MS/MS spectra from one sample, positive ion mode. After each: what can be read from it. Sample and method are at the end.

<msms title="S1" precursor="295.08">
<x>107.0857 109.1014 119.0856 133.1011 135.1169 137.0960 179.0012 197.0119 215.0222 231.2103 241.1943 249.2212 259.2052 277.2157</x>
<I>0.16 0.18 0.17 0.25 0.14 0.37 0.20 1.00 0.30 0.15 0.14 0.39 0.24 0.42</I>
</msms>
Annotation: Small ions: 137.0960 C9H13O+, 133.1011 C10H13+, 119.0856 C9H11+, 109.1014 C8H13+, 107.0857 C8H11+. No formula scored well. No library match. Retention 5.3 min.

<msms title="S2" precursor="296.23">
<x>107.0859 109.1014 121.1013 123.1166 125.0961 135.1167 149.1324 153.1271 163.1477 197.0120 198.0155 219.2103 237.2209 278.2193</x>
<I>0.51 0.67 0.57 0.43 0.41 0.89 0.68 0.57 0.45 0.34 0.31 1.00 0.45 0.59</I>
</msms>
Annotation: Tentative composition C18H31O3+. The selected precursor is its M+1 isotope peak. Retention 5.3 min.

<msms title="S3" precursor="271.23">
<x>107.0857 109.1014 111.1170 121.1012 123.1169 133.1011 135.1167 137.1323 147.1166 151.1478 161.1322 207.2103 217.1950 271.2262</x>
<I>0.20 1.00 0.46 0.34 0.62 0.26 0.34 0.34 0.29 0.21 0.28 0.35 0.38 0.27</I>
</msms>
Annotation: No formula scored well. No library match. Retention 5.3 min.

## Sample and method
The study covers: Homo sapiens, Felis catus
Instrument: qExactive
Extract: 70% methanol swab extract
Method: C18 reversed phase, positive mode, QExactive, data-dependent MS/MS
Data set: Fermentation Festival Samples GNPS
Tags: Fermentation
Repository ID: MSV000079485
